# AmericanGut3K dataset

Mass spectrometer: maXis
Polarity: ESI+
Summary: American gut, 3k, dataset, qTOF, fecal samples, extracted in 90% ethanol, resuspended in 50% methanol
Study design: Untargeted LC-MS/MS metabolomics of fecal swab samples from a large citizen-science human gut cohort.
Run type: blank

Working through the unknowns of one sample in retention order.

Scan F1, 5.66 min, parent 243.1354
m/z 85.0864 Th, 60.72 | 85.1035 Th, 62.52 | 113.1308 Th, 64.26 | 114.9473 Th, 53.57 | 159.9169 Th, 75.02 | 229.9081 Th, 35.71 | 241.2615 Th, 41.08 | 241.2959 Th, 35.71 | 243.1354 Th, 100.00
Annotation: Best ion formula, uncertain: C14H20NaO2+. This scan alone may not settle the call.

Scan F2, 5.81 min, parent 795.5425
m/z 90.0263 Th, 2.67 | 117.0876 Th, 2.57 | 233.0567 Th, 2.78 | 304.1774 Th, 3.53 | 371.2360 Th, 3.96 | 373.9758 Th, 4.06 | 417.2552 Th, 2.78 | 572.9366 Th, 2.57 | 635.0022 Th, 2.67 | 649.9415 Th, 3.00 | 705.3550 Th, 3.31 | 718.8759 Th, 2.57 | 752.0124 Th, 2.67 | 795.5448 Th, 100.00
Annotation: Best ion formula, uncertain: C39H80NaO14+. Another ion of the same compound would help confirm this.

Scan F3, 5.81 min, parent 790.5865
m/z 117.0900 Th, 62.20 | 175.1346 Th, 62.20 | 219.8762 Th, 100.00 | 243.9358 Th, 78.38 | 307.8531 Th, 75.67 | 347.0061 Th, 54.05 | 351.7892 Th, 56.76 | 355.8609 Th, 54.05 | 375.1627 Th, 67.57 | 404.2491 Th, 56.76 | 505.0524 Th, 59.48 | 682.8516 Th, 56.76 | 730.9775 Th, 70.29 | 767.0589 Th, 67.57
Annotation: Best ion formula, uncertain: C39H84NO14+. This scan alone may not settle the call. Some main peaks are unassigned, so the spectrum may be mixed.

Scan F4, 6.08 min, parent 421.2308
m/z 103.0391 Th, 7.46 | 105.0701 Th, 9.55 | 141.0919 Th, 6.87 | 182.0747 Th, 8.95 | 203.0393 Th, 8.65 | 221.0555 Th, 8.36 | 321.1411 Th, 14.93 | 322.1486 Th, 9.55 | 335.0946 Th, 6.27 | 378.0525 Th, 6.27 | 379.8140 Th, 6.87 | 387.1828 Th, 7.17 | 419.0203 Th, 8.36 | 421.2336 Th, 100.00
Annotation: Tentatively Tri(butoxyethyl)phosphate, CCCCOCCOP(=O)(OCCOCCCC)OCCOCCCC or a related isomer (C18H39O7P, [M+Na]+).

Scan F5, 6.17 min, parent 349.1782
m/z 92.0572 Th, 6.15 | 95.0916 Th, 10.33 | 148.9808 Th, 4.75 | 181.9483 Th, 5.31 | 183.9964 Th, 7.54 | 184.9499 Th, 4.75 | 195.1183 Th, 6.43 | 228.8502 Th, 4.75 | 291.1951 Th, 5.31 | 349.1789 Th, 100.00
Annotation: Best ion formula, uncertain: C21H26NaO3+. Another ion of the same compound would help confirm this.

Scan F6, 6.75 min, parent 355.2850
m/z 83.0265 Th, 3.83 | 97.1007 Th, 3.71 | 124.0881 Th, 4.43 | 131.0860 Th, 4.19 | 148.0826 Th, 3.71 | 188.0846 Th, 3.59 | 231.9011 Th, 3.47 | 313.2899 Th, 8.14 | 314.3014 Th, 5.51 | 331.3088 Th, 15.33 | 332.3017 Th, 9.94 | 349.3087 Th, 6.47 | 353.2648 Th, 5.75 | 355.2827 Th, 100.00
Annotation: Best ion formula, uncertain: C21H39O4+. This scan alone may not settle the call.

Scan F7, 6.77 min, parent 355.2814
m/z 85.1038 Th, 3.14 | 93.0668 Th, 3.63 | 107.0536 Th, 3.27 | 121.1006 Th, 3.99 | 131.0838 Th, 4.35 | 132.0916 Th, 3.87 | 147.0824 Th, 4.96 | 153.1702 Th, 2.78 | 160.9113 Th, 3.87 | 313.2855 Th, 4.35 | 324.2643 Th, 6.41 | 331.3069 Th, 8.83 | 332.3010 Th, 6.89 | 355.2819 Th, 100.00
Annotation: The ion is C19H40NaO4+. Another ion of the same compound would help confirm this.

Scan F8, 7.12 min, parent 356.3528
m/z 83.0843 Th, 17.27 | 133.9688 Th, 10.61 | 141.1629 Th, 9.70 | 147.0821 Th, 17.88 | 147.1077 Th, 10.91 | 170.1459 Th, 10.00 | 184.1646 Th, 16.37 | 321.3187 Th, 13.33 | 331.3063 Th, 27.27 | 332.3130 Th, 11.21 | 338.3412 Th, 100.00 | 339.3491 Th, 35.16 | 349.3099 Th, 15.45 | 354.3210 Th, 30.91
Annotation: Likely formula C22H45NO2 ([M+H]+, ion C22H46NO2+).

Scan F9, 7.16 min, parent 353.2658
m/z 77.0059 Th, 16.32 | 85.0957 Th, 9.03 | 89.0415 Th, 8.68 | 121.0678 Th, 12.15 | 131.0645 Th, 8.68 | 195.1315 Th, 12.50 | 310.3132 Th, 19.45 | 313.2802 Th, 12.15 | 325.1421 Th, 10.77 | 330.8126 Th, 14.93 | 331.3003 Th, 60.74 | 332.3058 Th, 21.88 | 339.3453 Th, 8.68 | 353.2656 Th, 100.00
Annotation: The ion is C19H38NaO4+. Another ion of the same compound would help confirm this. Some main peaks are unassigned, so the spectrum may be mixed.

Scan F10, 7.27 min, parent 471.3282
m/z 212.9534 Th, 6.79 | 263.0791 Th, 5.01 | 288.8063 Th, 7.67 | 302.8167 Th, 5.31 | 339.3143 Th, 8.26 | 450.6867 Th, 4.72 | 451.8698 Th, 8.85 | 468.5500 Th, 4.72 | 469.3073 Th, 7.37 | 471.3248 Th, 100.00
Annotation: Best ion formula, uncertain: C24H48NaO7+. Another ion of the same compound would help confirm this.

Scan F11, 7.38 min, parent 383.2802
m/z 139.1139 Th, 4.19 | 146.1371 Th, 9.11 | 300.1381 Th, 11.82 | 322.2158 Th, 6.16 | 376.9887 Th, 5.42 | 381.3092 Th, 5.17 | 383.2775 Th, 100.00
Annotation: Best ion formula, uncertain: C22H39O5+. This scan alone may not settle the call.

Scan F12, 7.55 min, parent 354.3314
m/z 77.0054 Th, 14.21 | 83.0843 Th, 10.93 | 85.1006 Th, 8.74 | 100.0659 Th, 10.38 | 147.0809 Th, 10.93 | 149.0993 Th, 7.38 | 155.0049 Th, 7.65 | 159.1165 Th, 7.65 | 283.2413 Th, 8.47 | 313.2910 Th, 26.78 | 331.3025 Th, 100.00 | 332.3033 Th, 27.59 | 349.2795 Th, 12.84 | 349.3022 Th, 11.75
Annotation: Low-mass fragments fit 85.1006 C6H13+.

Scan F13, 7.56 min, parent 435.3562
m/z 98.9837 Th, 100.00 | 116.9825 Th, 6.71 | 120.0906 Th, 11.18 | 123.0840 Th, 6.71 | 123.1153 Th, 6.07 | 231.0247 Th, 6.71 | 267.1723 Th, 8.62 | 280.0126 Th, 8.62 | 283.2547 Th, 7.99 | 296.2583 Th, 6.71 [C18H34NO2+] | 334.2286 Th, 8.31 | 350.7382 Th, 10.22 | 420.2442 Th, 6.07 | 433.3158 Th, 12.78
Annotation: Tentatively 2-amino-6-(octadecanoylamino)hexanoic acid, CCCCCCCCCCCCCCCCCC(=O)NCCCCC(N)C(=O)O or a related isomer (C24H48N2O3, [M+Na]+). This scan alone may not settle the call. Estimated probability 0.54.
Candidates for C24H48N2O3 [M+Na]+, with the chance of each: 2-amino-6-(octadecanoylamino)hexanoic acid, CCCCCCCCCCCCCCCCCC(=O)NCCCCC(N)C(=O)O 54% | other 46%

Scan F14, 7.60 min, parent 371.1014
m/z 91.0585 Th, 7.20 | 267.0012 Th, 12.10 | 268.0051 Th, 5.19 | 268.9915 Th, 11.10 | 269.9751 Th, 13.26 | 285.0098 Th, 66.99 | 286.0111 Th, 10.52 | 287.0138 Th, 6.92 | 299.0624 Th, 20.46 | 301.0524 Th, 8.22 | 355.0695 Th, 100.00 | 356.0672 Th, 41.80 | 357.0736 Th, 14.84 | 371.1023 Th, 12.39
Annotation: Reads as siloxane background ion. Estimated probability 0.95.

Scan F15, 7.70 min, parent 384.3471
m/z 85.1033 Th, 6.20 | 109.1034 Th, 7.08 | 114.0904 Th, 18.23 [C6H12NO+] | 121.1018 Th, 5.31 [C9H13+] | 123.1146 Th, 6.20 | 135.1158 Th, 8.14 [C10H15+] | 198.1872 Th, 9.38 | 223.2040 Th, 5.66 [C15H27O+] | 303.3000 Th, 7.43 | 321.3108 Th, 6.73 | 338.3418 Th, 100.00 [C22H44NO+ (CH2O2 lost)] | 339.3409 Th, 12.92 | 377.3184 Th, 5.49 | 382.4388 Th, 6.90
Annotation: Likely formula C23H45NO3 ([M+H]+, ion C23H46NO3+). Estimated probability 0.76.

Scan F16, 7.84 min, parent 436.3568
m/z 98.9844 Th, 100.00 [H4O4P+] | 116.9945 Th, 12.83 | 180.9807 Th, 3.64 | 195.1190 Th, 3.64 | 395.2647 Th, 4.98 | 431.1829 Th, 4.60
Annotation: Best ion formula, uncertain: C23H51NO4P+. This scan alone may not settle the call. Estimated probability 0.70.

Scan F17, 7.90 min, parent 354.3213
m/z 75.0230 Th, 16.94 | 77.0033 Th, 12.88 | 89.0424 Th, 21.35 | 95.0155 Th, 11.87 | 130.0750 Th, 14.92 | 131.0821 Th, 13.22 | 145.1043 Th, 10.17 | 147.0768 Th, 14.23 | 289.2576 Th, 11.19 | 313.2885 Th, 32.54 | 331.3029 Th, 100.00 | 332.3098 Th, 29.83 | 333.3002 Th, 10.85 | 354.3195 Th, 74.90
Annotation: Not annotated.

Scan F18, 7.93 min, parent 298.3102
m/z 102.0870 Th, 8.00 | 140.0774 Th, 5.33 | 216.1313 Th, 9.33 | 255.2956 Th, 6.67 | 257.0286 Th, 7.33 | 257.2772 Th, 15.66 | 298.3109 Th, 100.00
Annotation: Best ion formula, uncertain: C19H40NO+.

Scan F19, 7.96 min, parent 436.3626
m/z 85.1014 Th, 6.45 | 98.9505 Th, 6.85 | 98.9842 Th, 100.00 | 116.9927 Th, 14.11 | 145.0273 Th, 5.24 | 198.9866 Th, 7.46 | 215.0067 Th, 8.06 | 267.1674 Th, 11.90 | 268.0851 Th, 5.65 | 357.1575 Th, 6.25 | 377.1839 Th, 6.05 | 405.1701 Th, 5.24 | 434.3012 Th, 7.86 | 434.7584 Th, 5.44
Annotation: Likely formula C24H51O4P ([M+H]+, ion C24H52O4P+). The selected precursor is its M+1 isotope peak. Estimated probability 0.73.

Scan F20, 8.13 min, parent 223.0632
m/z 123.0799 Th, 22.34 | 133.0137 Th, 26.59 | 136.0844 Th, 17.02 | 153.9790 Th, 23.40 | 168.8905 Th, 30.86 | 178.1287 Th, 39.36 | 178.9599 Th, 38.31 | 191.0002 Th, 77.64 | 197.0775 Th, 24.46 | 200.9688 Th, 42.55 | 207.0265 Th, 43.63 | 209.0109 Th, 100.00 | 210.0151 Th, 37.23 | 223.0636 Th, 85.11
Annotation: Best ion formula, uncertain: C9H19S3+. This scan alone may not settle the call. Some main peaks are unassigned, so the spectrum may be mixed.

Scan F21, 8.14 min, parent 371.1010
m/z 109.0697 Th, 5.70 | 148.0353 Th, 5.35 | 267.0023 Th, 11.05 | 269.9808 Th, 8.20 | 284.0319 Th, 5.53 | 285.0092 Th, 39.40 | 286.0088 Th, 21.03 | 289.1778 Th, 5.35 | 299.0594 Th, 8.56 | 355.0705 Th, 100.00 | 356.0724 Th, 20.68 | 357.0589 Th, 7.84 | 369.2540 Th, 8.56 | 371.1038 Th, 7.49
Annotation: Reads as siloxane background ion. Estimated probability 0.95.

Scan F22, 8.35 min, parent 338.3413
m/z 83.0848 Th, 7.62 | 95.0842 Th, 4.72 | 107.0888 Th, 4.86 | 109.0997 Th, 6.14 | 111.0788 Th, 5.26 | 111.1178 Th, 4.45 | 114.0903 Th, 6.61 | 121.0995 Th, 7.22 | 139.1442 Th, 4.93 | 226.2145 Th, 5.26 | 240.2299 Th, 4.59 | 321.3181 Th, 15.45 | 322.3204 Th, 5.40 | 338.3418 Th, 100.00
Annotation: The ion is C22H44NO+. This scan alone may not settle the call.

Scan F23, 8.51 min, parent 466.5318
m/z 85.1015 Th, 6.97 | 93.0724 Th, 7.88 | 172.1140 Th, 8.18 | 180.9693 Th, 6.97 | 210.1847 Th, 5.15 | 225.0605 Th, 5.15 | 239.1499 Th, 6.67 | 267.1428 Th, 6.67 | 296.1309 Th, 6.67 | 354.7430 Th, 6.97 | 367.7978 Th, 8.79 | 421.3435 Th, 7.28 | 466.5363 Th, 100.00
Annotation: Best ion formula, uncertain: C32H68N+. This scan alone may not settle the call.

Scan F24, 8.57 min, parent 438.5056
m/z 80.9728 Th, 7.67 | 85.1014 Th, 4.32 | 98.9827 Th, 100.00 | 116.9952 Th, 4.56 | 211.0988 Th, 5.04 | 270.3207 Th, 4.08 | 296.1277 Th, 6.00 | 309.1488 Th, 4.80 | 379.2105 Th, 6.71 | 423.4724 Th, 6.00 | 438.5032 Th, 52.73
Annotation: Reads as inorganic or metal-containing ion. This scan alone may not settle the call. Estimated probability 0.65.

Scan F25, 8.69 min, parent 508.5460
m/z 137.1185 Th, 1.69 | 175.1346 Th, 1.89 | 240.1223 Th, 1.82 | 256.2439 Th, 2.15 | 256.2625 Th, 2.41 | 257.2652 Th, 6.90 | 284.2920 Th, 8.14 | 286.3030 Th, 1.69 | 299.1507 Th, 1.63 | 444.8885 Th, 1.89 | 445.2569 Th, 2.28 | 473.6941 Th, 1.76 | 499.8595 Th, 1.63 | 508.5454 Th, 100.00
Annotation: Best ion formula, uncertain: C34H70NO+.

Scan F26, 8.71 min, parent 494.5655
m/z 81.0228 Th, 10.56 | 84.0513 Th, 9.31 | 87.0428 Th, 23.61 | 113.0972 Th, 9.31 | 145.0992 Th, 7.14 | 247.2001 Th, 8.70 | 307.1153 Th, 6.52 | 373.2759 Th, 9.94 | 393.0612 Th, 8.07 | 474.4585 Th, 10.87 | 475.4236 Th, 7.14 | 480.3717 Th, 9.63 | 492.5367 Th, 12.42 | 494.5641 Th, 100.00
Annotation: Best ion formula, uncertain: C34H72N+. This scan alone may not settle the call.

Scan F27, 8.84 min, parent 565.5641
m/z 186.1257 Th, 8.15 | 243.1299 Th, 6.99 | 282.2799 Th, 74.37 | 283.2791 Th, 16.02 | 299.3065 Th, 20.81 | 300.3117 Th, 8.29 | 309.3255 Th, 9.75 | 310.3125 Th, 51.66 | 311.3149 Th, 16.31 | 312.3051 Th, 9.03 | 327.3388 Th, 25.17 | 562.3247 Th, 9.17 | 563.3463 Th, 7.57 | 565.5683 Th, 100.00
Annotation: Best ion formula, uncertain: C36H73N2O2+. This scan alone may not settle the call.

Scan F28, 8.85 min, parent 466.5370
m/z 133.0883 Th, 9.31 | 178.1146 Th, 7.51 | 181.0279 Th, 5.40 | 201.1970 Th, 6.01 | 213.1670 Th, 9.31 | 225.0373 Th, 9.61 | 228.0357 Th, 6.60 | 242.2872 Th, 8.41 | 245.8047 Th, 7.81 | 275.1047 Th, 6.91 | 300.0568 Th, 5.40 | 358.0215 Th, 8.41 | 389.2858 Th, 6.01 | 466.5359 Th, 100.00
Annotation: Best ion formula, uncertain: C32H68N+. This scan alone may not settle the call.

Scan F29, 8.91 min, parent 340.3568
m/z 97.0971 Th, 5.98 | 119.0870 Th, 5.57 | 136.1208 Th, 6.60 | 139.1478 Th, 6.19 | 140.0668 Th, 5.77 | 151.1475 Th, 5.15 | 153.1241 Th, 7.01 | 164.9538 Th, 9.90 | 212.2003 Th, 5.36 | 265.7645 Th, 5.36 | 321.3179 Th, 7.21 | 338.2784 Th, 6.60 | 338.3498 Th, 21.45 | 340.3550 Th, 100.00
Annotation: Best ion formula, uncertain: C22H46NO+. This scan alone may not settle the call.
